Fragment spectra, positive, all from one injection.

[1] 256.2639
57.0703:172 C4H9+ loss of C12H25NO
60.0811:41 C3H10N+ loss of C13H24O
71.0495:40 C4H7O+ loss of C12H27N
71.0859:52 C5H11+ loss of C11H23NO
85.0649:69 C5H9O+ loss of C11H25N
95.0854:39 C7H11+ loss of C9H23NO
109.1011:46 C8H13+ loss of C8H21NO
127.1118:96 C8H15O+ loss of C8H19N
197.1899:634 C13H25O+ loss of C3H9N
256.2633:999 C16H34NO+ (precursor)
Likely formula C16H34NO ([M]+, ion C16H34NO+). tR 4.5 min.
Structure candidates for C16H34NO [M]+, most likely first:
- CCCCCCCC(=O)CCCCC[N+](C)(C)C (in silico) 0.16
- other 0.84

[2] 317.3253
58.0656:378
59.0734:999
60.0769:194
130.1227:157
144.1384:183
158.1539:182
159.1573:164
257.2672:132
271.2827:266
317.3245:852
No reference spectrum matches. No confident formula. Losses from the precursor: C2H6O to 271.2827. By mass alone: 58.0656 C3H8N+. tR 4.6 min.

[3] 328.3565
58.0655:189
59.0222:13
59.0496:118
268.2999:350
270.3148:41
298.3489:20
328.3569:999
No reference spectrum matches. Formula candidates: C21H46NO+ (score 0.56, explains 86%). The first would be C21H45NO as [M+H]+. Under C21H46NO+: peaks explained: 270.3148 C18H40N+, 268.2999 C18H38N+, 59.0496 C3H7O+, 58.0655 C3H8N+. tR 7.3 min.

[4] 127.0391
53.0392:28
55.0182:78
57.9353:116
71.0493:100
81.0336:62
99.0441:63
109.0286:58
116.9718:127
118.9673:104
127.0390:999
The ion is C6H7O3+. tR 7.5 min.

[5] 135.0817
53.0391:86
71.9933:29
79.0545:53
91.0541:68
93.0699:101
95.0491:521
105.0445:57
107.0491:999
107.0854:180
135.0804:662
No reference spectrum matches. No confident formula. By mass alone: 107.0854 C8H11+, 107.0491 C7H7O+, 95.0491 C6H7O+, 93.0699 C7H9+, 91.0541 C7H7+, 79.0545 C6H7+, 53.0391 C4H5+. tR 7.5 min.

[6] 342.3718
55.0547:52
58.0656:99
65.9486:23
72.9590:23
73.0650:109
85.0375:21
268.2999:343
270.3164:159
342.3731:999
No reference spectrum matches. Formula candidates: C22H48NO+ (score 0.51, explains 81%). Under C22H48NO+: fragments: 270.3164 C18H40N+, 268.2999 C18H38N+, 73.0650 C4H9O+, 58.0656 C3H8N+, 55.0547 C4H7+. tR 7.6 min.

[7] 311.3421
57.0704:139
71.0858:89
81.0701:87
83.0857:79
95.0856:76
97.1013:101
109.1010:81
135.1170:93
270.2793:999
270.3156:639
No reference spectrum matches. No confident formula. By mass alone: 109.1010 C8H13+, 97.1013 C7H13+, 95.0856 C7H11+, 83.0857 C6H11+, 81.0701 C6H9+, 71.0858 C5H11+, 57.0704 C4H9+. tR 8.3 min.

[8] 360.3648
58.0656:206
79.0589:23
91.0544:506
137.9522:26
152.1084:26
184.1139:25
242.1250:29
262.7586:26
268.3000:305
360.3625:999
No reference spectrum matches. No confident formula. By mass alone: 91.0544 C7H7+, 58.0656 C3H8N+. Possible markers: 91.0544 (benzyl or tropylium). tR 8.3 min.

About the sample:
Source given for the study: environmental samples
Mass spectrometer: Q Exactive
Study design: Environmental samples from many habitats (soil, sediment, water, plants, animals) contributed to the Earth Microbiome Project were profiled by untargeted LC-MS/MS. The design is a cross-habitat survey without a single intervention; blanks and QC mixes are included.
Method: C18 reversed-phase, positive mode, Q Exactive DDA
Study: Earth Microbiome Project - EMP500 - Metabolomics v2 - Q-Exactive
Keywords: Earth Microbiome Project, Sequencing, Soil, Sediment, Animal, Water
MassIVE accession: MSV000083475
